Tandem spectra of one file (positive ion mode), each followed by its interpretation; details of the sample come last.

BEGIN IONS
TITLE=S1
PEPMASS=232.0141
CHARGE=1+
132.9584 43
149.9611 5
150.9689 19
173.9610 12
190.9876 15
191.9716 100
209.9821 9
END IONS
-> Reads as inorganic or metal-containing ion. Confidence 0.80. Eluted at 9 s.

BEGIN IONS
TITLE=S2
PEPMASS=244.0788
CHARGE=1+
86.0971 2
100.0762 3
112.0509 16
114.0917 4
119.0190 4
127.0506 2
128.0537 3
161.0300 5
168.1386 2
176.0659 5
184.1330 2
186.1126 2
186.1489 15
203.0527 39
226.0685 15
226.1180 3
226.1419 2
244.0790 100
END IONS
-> Ion C8H15NNaO6+, likely [M+Na]+ of C8H15NO6; structure open. A better scan would help confirm this. Confidence 0.90. Eluted at 60 s.
Structure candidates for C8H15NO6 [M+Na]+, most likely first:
- 0.16 N-Acetyl-D-Mannosamine, CC(=O)NC(C=O)C(O)C(O)C(O)CO
- 0.09 N-acetylglucosamine, CC(=O)NC1C(O)OC(CO)C(O)C1O
- 0.75 none of these
Fragment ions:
- 86.0971 = C5H12N+
- 100.0762 = C5H10NO+
- 114.0917 = C6H12NO+
- 203.0527 = C6H12NaO6+ (loss of C2H3N)
- 226.0685 = C8H13NNaO5+ (loss of H2O)
- 244.0790 = precursor

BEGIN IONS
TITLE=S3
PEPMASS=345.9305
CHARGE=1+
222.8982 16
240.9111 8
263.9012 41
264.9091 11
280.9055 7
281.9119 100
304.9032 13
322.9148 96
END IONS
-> Reads as inorganic or metal-containing ion. Confidence 0.80. Eluted at 4 s.

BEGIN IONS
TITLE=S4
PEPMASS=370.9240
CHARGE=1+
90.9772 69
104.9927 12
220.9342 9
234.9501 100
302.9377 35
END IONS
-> Reads as inorganic or metal-containing ion. Confidence 0.65. Eluted at 58 s.

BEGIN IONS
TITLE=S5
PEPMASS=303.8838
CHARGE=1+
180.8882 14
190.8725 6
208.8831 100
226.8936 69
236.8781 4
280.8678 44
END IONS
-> Reads as inorganic or metal-containing ion. Confidence 0.80. Eluted at 3 s.

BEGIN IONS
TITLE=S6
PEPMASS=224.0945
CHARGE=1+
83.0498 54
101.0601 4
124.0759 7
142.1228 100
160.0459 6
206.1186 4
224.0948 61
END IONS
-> Formula candidates: C8H18NO4S+, score 0.49. By mass alone: 142.1228 C8H16NO+. Eluted at 63 s.

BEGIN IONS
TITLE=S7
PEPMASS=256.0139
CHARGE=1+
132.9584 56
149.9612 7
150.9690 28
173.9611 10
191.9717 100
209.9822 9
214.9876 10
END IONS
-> Reads as inorganic or metal-containing ion. Confidence 0.80. Eluted at 19 s.

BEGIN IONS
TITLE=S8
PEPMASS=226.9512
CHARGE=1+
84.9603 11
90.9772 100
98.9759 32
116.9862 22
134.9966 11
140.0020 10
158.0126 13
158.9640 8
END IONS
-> Probably not a sample metabolite as such: salt cluster ion, C3HO4F3Na3+. Confidence 0.95. Eluted at 56 s.

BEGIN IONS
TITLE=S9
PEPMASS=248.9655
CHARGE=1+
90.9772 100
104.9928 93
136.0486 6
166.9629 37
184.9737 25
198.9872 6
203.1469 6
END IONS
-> Reads as inorganic or metal-containing ion. Confidence 0.80. Eluted at 55 s.

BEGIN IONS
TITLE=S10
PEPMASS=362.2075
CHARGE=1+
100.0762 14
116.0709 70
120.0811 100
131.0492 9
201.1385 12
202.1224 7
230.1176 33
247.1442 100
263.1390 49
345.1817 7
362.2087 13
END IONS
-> Tentatively Val-Phe-Pro, CC(C)C(N)C(=O)NC(Cc1ccccc1)C(=O)N1CCCC1C(=O)O or a related isomer (C19H27N3O4, [M+H]+). Likely class: Carboxylic acids and derivatives. Confidence 0.52. Eluted at 259 s.
Fragment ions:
- 100.0762 = C5H10NO+
- 116.0709 = C5H10NO2+
- 120.0811 = C8H10N+
- 131.0492 = C9H7O+
- 201.1385 = C13H17N2+
- 202.1224 = C13H16NO+
- 230.1176 = C14H16NO2+
- 247.1442 = C14H19N2O2+
- 263.1390 = C14H19N2O3+ (loss of C5H9NO)
- 345.1817 = C19H25N2O4+ (loss of NH3)
- 362.2087 = precursor

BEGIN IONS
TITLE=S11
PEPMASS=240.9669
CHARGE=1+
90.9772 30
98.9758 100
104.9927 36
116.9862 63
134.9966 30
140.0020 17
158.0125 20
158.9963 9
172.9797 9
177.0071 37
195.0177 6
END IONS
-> Probably not a sample metabolite as such: salt cluster ion, C4H5O6Na4+. Confidence 0.97. Eluted at 57 s.

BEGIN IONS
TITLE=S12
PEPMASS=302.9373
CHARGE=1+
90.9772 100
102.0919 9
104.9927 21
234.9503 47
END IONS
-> Reads as inorganic or metal-containing ion. Confidence 0.80. Eluted at 56 s.

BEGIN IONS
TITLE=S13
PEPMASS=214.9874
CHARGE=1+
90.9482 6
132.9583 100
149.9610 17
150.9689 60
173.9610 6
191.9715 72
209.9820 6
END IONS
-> Reads as inorganic or metal-containing ion. Confidence 0.80. Eluted at 2 s.

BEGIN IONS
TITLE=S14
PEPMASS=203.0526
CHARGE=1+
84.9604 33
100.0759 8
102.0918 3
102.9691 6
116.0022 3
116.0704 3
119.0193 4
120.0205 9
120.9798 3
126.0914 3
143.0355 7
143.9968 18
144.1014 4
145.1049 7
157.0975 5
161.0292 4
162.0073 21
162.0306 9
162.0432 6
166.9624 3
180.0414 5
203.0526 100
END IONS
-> Ion formula probably C6H12NaO6+. A better scan would help confirm this. Eluted at 59 s.

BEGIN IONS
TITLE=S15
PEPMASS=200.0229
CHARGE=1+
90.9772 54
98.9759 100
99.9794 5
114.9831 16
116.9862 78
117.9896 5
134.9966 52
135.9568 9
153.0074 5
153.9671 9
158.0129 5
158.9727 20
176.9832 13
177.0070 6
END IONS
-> Reads as inorganic or metal-containing ion. Confidence 0.80. Eluted at 57 s.

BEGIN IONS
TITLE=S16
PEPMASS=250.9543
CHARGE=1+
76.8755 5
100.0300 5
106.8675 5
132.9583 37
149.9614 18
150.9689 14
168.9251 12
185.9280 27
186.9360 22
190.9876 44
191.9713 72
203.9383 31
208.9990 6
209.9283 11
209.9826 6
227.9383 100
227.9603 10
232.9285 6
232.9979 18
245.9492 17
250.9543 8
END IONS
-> Reads as inorganic or metal-containing ion. Confidence 0.80. Eluted at 9 s.

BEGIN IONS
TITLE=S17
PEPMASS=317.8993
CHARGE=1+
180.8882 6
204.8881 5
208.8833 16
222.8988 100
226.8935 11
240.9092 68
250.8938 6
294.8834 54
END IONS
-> Reads as inorganic or metal-containing ion. Confidence 0.80. Eluted at 13 s.

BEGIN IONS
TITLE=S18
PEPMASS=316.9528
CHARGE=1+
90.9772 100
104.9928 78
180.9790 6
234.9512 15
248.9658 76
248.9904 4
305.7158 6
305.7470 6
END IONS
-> Reads as inorganic or metal-containing ion. Confidence 0.80. Eluted at 57 s.

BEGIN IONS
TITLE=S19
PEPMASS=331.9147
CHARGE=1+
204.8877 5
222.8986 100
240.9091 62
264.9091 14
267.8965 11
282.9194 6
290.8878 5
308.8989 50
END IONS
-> Reads as inorganic or metal-containing ion. Confidence 0.80. Eluted at 3 s.

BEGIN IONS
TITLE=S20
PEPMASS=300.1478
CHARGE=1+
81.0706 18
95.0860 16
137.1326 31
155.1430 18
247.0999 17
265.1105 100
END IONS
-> Ion formula probably C11H26NO6S+. Confidence 0.73. Eluted at 307 s.
Fragment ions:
- 81.0706 = C6H9+
- 95.0860 = C7H11+
- 137.1326 = C10H17+
- 155.1430 = C10H19O+
- 247.0999 = C11H19O4S+ (loss of 2 H2O + NH3)
- 265.1105 = C11H21O5S+ (loss of H2O + NH3)

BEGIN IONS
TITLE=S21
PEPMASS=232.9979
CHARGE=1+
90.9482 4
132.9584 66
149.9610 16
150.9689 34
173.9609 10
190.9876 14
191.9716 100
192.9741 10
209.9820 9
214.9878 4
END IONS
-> Reads as inorganic or metal-containing ion. Confidence 0.80. Eluted at 4 s.

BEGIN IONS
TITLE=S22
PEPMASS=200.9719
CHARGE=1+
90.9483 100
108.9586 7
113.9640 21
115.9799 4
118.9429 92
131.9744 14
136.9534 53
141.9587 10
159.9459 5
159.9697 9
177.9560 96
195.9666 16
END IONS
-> Reads as inorganic or metal-containing ion. Confidence 0.80. Eluted at 13 s.

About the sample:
Sample origin: Mus musculus
MS platform: Q Exactive
Study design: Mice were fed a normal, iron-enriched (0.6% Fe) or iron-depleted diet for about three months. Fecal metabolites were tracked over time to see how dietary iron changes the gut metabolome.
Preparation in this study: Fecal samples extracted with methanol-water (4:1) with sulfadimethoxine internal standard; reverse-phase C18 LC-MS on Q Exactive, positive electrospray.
Sample metadata: time: day 33; extract: methanol-water (4:1); material: feces; health: healthy; treatment: iron-enriched diet (0.6% Fe); method: C18 reverse phase, positive ESI, Q Exactive
Dataset: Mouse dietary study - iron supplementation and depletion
